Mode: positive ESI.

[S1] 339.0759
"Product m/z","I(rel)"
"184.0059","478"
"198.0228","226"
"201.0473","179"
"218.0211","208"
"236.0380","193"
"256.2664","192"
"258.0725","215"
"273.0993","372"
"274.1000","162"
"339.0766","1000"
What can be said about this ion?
Best ion formula, uncertain: C13H15N4O5S+. Observed at 3.8 min.

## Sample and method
MS platform: maXis
Method: C18 reversed phase, ESI, maXis Q-TOF
Run type: standard
Project: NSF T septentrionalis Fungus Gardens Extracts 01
